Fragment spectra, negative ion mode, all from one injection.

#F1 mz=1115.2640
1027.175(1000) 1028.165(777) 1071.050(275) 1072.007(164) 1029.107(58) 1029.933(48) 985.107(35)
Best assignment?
Ion formula probably C54H51O26-. This ion alone may not settle the call. Much of the strong signal is not assigned to this ion. Elutes at 3626 s. CE 35.

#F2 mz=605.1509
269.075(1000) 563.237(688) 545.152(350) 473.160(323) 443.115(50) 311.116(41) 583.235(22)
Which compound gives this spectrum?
Ion formula C28H29O15-; adduct and structure open. A better scan would help confirm this. Much of the strong signal is not assigned to this ion. Elutes at 3655 s. CE 35.

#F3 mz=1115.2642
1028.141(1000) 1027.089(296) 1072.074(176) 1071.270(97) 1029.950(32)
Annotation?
Ion formula probably C54H51O26-. This ion alone may not settle the call. Elutes at 3604 s. CE 35.

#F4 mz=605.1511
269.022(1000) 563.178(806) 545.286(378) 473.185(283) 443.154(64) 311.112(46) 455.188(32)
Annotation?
Ion formula C28H29O15-; adduct and structure open. A better scan would help confirm this. Much of the strong signal is not assigned to this ion. Elutes at 3649 s. CE 35.

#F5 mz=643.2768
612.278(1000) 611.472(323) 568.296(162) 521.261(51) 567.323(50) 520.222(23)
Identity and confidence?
Ion formula probably C35H39N4O8-. A better scan would help confirm this. Much of the strong signal is not assigned to this ion. Elutes at 3641 s. CE 35.

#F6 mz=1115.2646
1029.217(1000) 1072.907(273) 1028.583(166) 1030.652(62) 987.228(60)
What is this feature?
Ion formula probably C54H51O26-. This ion alone may not settle the call. Elutes at 3616 s. CE 35.

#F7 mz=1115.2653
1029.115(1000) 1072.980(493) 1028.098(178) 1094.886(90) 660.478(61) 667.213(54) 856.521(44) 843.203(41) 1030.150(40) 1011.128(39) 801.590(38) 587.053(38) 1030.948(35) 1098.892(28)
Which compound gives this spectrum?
Ion formula probably C54H51O26-. This ion alone may not settle the call. Much of the strong signal is not assigned to this ion. Elutes at 3672 s. CE 35.

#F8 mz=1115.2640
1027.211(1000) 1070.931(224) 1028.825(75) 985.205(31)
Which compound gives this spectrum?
Ion formula probably C54H51O26-. This ion alone may not settle the call. Estimated probability 0.67. Elutes at 3620 s. CE 35.
Assigned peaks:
  1027.211 C50H43O24- (C4H8O2 lost)

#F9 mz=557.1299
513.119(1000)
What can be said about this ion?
Ion formula probably C27H25O13-. A better scan would help confirm this. Much of the strong signal is not assigned to this ion. Elutes at 3610 s. CE 35.

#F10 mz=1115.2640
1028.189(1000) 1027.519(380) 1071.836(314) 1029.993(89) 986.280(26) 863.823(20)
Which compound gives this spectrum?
Ion formula probably C54H51O26-. This ion alone may not settle the call. Estimated probability 0.71. Elutes at 3629 s. CE 35.
Assigned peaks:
  1028.189 C49H40O25-•

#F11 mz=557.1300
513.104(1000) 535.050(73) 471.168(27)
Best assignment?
Likely formula C27H26O13 ([M-H]-, ion C27H25O13-). A better scan would help confirm this. Estimated probability 0.70. Elutes at 3640 s. CE 35.
Assigned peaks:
  513.104 C25H21O12- (C2H4O lost)

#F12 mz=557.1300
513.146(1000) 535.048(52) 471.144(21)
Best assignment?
Ion formula probably C27H25O13-. A better scan would help confirm this. Elutes at 3666 s. CE 35.

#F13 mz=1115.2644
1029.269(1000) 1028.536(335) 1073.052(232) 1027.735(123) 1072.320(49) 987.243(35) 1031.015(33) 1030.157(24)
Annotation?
Ion formula probably C54H51O26-. This ion alone may not settle the call. Estimated probability 0.69. Elutes at 3619 s. CE 35.
Assigned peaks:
  1029.269 C51H49O23- (C3H2O3 lost)

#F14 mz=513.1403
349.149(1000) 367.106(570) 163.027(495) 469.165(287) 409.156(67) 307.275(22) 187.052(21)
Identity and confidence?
Ion formula C26H25O11-; adduct and structure open. A better scan would help confirm this. Much of the strong signal is not assigned to this ion. Elutes at 3607 s. CE 35.

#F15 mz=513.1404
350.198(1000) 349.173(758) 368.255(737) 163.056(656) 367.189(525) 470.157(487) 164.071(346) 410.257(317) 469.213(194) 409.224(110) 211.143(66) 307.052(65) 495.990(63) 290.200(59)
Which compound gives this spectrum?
Ion formula C26H25O11-; adduct and structure open. A better scan would help confirm this. Much of the strong signal is not assigned to this ion. Elutes at 3613 s. CE 35.

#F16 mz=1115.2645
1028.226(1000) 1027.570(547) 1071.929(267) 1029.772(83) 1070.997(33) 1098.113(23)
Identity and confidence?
Ion formula probably C54H51O26-. This ion alone may not settle the call. Estimated probability 0.66. Elutes at 3601 s. CE 35.
Assigned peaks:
  1028.226 C50H44O24-•

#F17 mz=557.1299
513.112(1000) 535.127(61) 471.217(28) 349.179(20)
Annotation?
Ion formula probably C27H25O13-. A better scan would help confirm this. Much of the strong signal is not assigned to this ion. Elutes at 3668 s. CE 35.

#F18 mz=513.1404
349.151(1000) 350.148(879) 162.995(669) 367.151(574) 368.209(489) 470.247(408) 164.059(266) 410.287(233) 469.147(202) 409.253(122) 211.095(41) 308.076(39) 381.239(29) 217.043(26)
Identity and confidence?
Ion formula C26H25O11-; adduct and structure open. A better scan would help confirm this. Much of the strong signal is not assigned to this ion. Elutes at 3611 s. CE 35.

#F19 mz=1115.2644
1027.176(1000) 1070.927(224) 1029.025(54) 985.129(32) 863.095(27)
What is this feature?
Ion formula probably C54H51O26-. This ion alone may not settle the call. Estimated probability 0.70. Elutes at 3617 s. CE 35.
Assigned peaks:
  1027.176 C49H39O25- (C5H12O lost)

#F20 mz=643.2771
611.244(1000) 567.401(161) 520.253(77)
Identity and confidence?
Ion formula probably C35H39N4O8-. A better scan would help confirm this. Elutes at 3638 s. CE 35.

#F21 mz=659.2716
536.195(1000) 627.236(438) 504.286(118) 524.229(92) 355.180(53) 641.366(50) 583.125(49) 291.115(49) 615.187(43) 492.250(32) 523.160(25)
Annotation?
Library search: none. Formula candidates: C35H39N4O9- 0.16. Elutes at 3647 s. CE 35.

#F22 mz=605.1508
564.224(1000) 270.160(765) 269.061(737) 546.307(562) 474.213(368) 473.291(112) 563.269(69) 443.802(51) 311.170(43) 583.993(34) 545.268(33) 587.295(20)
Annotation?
Ion formula probably C28H29O15-. A better scan would help confirm this. Much of the strong signal is not assigned to this ion. Elutes at 3670 s. CE 35.

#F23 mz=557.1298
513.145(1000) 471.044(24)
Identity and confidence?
Ion formula probably C27H25O13-. A better scan would help confirm this. Elutes at 3612 s. CE 35.

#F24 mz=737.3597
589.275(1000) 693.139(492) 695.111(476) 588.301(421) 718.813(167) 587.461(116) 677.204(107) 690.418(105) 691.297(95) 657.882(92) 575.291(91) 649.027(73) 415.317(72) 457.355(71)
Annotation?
Ion formula probably C34H57O17-. Much of the strong signal is not assigned to this ion. Elutes at 3612 s. CE 35.

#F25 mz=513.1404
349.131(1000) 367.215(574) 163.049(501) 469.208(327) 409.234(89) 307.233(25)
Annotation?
Ion formula C26H25O11-; adduct and structure open. A better scan would help confirm this. Much of the strong signal is not assigned to this ion. Elutes at 3609 s. CE 35.

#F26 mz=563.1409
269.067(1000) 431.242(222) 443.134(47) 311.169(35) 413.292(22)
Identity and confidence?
Ion formula probably C26H27O14-. A better scan would help confirm this. Estimated probability 0.90. Elutes at 3669 s. CE 35.
Candidates, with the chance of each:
  0.16 Apiin, O=c1cc(-c2ccc(O)cc2)oc2cc(OC3OC(CO)C(O)C(O)C3OC3OCC(O)(CO)C3O)cc(O)c12 as [M-H]-
  0.11 6'-Malonyl-3-Glu Medicarpin (NMR), COc1ccc2c(c1)OC1c3ccc(OC4OC(COC(=O)CC(=O)O)C(O)C(O)C4O)cc3OCC21 as [M+HCOO]-
  0.73 none of these
Assigned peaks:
  269.067 C12H13O7-
  443.134 C23H23O9-

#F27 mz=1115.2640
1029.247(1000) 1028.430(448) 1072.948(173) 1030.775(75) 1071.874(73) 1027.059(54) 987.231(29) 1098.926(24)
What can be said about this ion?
Ion formula probably C54H51O26-. This ion alone may not settle the call. Elutes at 3621 s. CE 35.

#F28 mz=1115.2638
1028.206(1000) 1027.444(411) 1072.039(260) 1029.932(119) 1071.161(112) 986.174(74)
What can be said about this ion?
Ion formula probably C54H51O26-. This ion alone may not settle the call. Estimated probability 0.65. Elutes at 3632 s. CE 35.
Assigned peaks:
  1028.206 C53H40O22-•

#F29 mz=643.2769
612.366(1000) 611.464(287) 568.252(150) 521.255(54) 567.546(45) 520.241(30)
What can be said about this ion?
Ion formula probably C35H39N4O8-. A better scan would help confirm this. Much of the strong signal is not assigned to this ion. Elutes at 3643 s. CE 35.

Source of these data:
Listed for the study as a whole: Petroselinum crispum, blank sample
Mass spectrometer: LTQ-FT (Thermo Fisher Scientific)
Run details: treatment: greenhouse grown, 34S labeled; cultivar: Paramount; tissue: shoot; organism: Petroselinum crispum
Project: LC-MS analysis of parsley
